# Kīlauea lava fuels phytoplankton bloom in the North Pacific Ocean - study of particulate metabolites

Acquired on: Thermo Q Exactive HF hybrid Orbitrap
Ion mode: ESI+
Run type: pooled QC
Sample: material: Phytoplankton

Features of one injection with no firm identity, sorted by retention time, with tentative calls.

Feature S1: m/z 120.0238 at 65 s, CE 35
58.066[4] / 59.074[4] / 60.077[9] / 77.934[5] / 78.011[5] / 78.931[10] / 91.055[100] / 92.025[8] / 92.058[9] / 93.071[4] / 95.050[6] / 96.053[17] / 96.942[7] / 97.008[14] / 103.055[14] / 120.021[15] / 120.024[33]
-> Not annotated.

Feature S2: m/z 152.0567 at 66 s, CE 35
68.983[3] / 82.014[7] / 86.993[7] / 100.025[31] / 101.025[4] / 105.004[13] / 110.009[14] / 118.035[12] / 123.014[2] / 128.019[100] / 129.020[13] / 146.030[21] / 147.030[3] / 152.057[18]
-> Ion formula C5H6N5O+; adduct and structure open. A better scan would help confirm this. Some main peaks are unassigned, so the spectrum may be mixed. The spectrum may be mixed.

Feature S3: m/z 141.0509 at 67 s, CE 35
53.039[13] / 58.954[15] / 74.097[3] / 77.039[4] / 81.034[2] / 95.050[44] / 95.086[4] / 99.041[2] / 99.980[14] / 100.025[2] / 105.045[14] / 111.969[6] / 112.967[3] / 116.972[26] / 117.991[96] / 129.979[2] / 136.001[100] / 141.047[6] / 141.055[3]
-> Unassigned.

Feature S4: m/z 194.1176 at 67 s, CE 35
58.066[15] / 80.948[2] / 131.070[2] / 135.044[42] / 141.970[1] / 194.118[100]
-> Tentatively (4-carboxyphenyl)methyl-trimethylazanium, C[N+](C)(C)Cc1ccc(C(=O)O)cc1 (C11H16NO2, [M]+). Estimated probability 0.56.
Peak formulas, by exact mass: 194.118: precursor | 135.044: C8H7O2+ (C3H9N lost) | 58.066: C3H8N+ (C8H8O2 lost)
Chance of each structure for C11H16NO2 [M]+: (4-carboxyphenyl)methyl-trimethylazanium, C[N+](C)(C)Cc1ccc(C(=O)O)cc1: 0.56 | (3-carboxyphenyl)methyl-trimethylazanium, C[N+](C)(C)Cc1cccc(C(=O)O)c1: 0.06 | something else: 0.38

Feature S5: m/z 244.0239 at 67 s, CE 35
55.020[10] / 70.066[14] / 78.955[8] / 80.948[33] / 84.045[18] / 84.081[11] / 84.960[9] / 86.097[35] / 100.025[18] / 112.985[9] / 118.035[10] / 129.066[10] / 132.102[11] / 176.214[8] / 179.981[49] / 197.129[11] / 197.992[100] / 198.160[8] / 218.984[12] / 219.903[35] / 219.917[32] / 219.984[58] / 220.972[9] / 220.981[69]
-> Unknown.

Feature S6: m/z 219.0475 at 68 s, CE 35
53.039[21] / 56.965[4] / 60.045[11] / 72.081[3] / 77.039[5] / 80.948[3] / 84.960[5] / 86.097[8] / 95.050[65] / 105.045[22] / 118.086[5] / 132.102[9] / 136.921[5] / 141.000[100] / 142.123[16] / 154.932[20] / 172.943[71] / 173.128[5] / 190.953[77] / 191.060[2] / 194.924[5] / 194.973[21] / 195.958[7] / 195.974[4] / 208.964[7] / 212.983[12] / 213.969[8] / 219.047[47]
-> Best structure, with high confidence: Diphenylsulfone, O=S(=O)(c1ccccc1)c1ccccc1 (C12H10O2S, [M+H]+). Some main peaks are unassigned, so the spectrum may be mixed. The spectrum may be mixed.

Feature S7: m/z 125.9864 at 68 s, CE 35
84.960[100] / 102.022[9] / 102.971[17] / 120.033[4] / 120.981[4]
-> Reads as calcium adduct ion (CaC3H4NO2+). Estimated probability 0.65.

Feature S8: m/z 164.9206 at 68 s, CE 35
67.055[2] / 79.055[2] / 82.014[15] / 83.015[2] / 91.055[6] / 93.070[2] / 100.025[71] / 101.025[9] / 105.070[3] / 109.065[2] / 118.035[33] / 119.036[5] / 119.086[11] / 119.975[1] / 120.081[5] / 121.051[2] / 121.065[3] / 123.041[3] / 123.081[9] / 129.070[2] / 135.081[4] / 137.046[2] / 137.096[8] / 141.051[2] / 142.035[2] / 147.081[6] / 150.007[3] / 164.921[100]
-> No confident match or formula.

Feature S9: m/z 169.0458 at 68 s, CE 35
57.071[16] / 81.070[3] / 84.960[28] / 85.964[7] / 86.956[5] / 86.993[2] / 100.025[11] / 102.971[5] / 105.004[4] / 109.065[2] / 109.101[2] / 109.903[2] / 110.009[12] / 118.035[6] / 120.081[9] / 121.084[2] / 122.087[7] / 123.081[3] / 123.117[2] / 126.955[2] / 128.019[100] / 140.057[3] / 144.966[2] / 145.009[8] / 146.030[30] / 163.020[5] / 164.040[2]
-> Reads as magnesium adduct ion (MgC5H9N2O3+). Estimated probability 0.93. The spectrum may be mixed.

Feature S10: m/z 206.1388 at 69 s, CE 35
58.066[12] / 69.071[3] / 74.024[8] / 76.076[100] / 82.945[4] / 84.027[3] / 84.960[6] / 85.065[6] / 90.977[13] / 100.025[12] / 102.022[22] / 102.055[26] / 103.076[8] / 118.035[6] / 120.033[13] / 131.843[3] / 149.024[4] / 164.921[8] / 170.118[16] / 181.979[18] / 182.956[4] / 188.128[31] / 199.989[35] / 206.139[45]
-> [M+H]+ of C9H19NO4; a weak lead is Dexpanthenol, CC(C)(CO)C(O)C(=O)NCCCO or something close to it. Class: Fatty Acyls. Estimated probability 0.52.
Peak formulas, by exact mass: 206.139: precursor | 188.128: C9H18NO3+ (H2O lost) | 170.118: C9H16NO2+ (2 H2O lost) | 103.076: C5H11O2+ (C4H9NO2 lost) | 102.055: C4H8NO2+ (C5H12O2 lost) | 85.065: C5H9O+ (C4H11NO3 lost) | 76.076: C3H10NO+ (C6H10O3 lost) | 74.024: C2H4NO2+ (C7H16O2 lost) | 58.066: C3H8N+ (C6H12O4 lost)
Chance of each structure for C9H19NO4 [M+H]+: Dexpanthenol, CC(C)(CO)C(O)C(=O)NCCCO: 0.33 | CC(C)(CO)C(O)C(=O)OCCCN (in silico): 0.04 | 2,4-dihydroxy-N-(3-hydroxypropyl)-2,3-dimethylbutanamide, CC(CO)C(C)(O)C(=O)NCCCO: 0.04 | something else: 0.59

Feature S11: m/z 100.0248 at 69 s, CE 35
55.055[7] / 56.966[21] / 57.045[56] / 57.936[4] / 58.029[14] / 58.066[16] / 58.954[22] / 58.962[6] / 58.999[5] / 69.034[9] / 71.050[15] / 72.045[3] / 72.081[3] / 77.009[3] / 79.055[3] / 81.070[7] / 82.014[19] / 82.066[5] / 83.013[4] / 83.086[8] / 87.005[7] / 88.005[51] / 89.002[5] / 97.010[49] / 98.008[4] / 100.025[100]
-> Losses from the precursor: H2O to 82.014. The spectrum may be mixed.

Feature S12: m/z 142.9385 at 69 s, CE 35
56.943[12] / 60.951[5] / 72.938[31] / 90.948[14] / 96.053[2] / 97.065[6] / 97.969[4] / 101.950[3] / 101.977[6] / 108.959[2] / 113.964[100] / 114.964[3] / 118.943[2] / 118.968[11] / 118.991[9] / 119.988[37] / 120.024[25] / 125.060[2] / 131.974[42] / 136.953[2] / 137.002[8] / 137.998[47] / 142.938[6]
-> Likely inorganic or metal-containing ion. Estimated probability 0.80. The spectrum may be mixed.

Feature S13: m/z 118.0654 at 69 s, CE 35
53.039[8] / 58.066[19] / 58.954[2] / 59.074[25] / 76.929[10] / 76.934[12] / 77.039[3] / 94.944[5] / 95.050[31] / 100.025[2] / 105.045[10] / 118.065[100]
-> Ion formula C8H8N+; adduct and structure open. The spectrum may be mixed.

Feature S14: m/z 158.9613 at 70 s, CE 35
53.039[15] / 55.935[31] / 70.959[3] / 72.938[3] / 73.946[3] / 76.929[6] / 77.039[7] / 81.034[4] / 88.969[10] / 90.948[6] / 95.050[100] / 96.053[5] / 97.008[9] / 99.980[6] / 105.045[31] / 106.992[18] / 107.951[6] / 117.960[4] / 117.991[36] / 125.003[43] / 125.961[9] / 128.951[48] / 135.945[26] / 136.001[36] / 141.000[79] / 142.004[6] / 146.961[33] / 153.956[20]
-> Losses from the precursor: CH2O to 128.951.

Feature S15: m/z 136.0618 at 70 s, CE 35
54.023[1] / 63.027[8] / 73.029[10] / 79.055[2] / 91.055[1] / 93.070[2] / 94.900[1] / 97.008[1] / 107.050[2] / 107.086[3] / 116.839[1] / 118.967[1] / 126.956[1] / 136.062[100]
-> Unknown. The spectrum may be mixed.

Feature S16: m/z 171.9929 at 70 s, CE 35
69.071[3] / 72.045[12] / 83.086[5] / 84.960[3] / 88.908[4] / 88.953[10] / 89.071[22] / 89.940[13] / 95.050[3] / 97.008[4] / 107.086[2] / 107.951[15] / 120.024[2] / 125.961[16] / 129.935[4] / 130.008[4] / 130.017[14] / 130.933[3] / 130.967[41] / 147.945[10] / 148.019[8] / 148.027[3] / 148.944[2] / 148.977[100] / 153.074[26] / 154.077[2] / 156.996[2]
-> Likely inorganic or metal-containing ion. Estimated probability 0.80.

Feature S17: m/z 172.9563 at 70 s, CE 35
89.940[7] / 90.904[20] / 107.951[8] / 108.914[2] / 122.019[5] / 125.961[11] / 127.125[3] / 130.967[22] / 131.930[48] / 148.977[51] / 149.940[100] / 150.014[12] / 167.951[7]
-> Likely inorganic or metal-containing ion. Estimated probability 0.80.

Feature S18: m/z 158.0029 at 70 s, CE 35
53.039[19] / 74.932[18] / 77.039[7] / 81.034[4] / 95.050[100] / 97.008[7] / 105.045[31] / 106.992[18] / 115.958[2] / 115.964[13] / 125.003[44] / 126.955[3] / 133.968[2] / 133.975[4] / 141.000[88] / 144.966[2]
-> No annotation. The spectrum may be mixed.

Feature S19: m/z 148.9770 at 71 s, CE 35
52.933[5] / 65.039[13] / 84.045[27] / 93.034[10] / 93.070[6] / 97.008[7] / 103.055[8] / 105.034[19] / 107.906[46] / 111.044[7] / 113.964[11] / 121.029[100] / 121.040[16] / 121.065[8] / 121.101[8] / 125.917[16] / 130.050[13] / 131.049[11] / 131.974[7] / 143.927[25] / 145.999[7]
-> No annotation. The spectrum may be mixed.
